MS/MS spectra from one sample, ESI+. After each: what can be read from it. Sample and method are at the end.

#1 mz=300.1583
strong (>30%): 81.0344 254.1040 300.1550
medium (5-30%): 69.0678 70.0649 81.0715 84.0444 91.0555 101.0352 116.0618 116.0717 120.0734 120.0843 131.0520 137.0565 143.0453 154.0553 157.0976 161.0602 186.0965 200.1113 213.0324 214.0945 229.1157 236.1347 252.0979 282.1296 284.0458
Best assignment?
Tentative composition C18H22NO3+. tR 11.7 min.

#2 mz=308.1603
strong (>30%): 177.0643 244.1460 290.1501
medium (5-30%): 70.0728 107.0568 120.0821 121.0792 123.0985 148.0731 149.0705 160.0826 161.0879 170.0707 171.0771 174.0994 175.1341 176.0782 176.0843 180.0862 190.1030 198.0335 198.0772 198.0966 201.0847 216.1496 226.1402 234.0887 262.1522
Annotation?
Tentative composition C18H23NNaO2+. Another ion of the same compound would help confirm this. tR 11.7 min.

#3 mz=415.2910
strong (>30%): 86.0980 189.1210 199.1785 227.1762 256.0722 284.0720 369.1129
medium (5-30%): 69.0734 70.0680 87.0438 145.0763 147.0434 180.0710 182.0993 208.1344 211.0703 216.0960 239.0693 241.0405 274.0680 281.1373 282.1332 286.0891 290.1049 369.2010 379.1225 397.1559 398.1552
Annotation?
Tentative composition C20H39N4O5+. Some main peaks are unassigned, so the spectrum may be mixed. tR 11.7 min.

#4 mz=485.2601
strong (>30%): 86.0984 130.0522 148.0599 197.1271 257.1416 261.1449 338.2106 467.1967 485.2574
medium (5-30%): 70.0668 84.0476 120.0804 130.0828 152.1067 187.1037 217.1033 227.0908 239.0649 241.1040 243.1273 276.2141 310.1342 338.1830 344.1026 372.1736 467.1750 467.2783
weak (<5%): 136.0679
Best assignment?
Tentative composition C22H37N4O8+. (p = 0.54). tR 11.7 min.
Annotated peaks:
- m/z 120.0804 C8H10N+
- m/z 130.0522 C8H6N2+•
- m/z 148.0599 C5H10NO4+
- m/z 152.1067 C9H14NO+
- m/z 241.1040 C7H17N2O7+
- m/z 243.1273 C15H17NO2+•
- m/z 261.1449 C11H21N2O5+
- m/z 338.1830 C14H28NO8+
- m/z 485.2574 precursor

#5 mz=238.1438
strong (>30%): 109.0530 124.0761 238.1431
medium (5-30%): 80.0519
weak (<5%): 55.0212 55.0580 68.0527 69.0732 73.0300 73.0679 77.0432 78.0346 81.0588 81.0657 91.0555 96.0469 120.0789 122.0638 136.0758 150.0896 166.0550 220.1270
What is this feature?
Ranked ion formulas (unconfirmed): C13H20NO3+ 0.66. Top candidate: [M+H]+ of C13H19NO3. tR 11.7 min.

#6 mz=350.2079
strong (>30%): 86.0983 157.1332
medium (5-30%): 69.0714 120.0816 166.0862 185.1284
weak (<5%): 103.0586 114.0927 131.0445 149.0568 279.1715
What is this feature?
Ion formula C18H28N3O4+; adduct and structure open. (p = 1.00). tR 11.7 min.
Annotated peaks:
- m/z 120.0816 C8H10N+
- m/z 157.1332 C8H17N2O+
- m/z 166.0862 C9H12NO2+
- m/z 185.1284 C9H17N2O2+

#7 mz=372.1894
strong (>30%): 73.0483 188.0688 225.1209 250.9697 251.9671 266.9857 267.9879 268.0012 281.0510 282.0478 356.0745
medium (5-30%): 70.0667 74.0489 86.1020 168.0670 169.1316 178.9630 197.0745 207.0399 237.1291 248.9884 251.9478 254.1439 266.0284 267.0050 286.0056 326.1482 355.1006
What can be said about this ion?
Precursor loses C2H6O to 326.1482. tR 11.7 min.

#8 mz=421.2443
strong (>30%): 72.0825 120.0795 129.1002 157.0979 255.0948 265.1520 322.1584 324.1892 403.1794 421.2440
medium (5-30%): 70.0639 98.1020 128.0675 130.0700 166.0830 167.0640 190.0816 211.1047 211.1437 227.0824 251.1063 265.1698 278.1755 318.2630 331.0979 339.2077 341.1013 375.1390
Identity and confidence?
Tentative composition C21H33N4O5+. tR 11.7 min.

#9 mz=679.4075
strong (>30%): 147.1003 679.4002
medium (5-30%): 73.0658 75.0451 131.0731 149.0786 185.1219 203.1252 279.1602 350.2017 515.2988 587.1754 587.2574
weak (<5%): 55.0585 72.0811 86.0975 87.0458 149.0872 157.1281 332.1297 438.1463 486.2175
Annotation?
Fragments with one fitting formula: 86.0975 C5H12N+, 75.0451 C3H7O2+, 73.0658 C4H9O+, 72.0811 C4H10N+. tR 11.7 min.

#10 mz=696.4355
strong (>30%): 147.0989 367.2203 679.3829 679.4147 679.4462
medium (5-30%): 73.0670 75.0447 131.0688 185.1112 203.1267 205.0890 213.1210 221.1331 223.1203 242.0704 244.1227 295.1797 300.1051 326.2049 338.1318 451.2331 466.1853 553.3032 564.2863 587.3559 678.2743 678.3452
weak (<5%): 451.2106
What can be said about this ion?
Precursor loses NH3 to 679.4147. Fragments with one fitting formula: 75.0447 C3H7O2+. tR 11.7 min.

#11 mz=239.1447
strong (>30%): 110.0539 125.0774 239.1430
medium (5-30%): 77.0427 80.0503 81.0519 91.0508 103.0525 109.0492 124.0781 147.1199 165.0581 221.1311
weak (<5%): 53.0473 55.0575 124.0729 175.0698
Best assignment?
Unassigned. tR 11.7 min.

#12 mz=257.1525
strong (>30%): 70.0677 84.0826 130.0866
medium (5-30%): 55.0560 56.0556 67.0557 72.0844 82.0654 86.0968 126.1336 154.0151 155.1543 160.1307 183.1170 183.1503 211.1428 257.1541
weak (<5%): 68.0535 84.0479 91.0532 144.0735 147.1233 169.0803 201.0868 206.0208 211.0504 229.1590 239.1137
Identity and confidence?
Fragments with one fitting formula: 155.1543 C9H19N2+, 86.0968 C5H12N+, 82.0654 C5H8N+. tR 11.7 min.

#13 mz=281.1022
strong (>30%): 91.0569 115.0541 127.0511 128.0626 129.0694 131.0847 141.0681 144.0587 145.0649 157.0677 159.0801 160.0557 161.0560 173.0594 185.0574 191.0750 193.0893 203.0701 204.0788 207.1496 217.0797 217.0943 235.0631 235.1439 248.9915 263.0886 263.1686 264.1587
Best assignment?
Fragments with one fitting formula: 115.0541 C9H7+. tR 11.8 min.

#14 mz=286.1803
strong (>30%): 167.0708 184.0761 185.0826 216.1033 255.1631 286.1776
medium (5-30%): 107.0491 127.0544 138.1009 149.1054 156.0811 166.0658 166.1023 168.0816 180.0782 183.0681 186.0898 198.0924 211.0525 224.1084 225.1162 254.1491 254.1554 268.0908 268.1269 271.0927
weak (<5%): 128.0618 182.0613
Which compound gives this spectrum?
Fragments with one fitting formula: 156.0811 C11H10N+, 127.0544 C10H7+. tR 11.8 min.

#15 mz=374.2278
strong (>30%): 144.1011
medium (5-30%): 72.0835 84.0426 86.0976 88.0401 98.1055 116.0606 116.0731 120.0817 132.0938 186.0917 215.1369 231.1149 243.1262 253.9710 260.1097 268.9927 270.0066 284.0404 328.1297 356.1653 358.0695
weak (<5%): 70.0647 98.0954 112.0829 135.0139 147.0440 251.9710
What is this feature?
Fragments with one fitting formula: 120.0817 C8H10N+, 88.0401 C3H6NO2+, 86.0976 C5H12N+. tR 11.8 min.

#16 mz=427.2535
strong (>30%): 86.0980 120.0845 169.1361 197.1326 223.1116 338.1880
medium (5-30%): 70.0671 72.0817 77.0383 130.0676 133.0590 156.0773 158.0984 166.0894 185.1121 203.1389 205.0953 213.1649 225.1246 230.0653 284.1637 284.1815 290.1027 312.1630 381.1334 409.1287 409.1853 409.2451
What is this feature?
Precursor loses H2O to 409.2451. Fragments with one fitting formula: 77.0383 C6H5+, 72.0817 C4H10N+. tR 11.8 min.

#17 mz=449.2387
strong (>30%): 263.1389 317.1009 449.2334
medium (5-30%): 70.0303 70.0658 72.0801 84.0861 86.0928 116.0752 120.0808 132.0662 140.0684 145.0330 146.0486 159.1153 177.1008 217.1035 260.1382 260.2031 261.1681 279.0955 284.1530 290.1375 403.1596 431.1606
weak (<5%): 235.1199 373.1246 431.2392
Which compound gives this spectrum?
Fragments with one fitting formula: 132.0662 C5H10NO3+, 120.0808 C8H10N+, 72.0801 C4H10N+, 70.0658 C4H8N+. tR 11.8 min.

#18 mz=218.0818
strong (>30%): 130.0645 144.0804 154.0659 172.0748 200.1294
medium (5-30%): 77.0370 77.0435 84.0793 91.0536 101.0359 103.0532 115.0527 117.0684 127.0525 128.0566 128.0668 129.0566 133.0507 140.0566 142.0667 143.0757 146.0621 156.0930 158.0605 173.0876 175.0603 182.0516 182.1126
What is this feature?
Tentative composition C12H12NO3+. This scan alone may not settle the call. tR 11.8 min.

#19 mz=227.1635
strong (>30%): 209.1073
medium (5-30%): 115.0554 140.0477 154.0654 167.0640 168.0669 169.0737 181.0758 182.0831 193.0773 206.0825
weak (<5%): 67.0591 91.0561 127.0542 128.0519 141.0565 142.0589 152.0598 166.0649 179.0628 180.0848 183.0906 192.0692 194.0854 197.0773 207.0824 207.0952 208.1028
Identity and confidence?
Tentative composition C13H23O3+. This scan alone may not settle the call. Some main peaks are unassigned, so the spectrum may be mixed. tR 11.8 min.

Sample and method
Source given for the study: vinegar
Mass spectrometer: Agilent 5977B,  TripleTOF5600
Material: commercial vinegar
Project: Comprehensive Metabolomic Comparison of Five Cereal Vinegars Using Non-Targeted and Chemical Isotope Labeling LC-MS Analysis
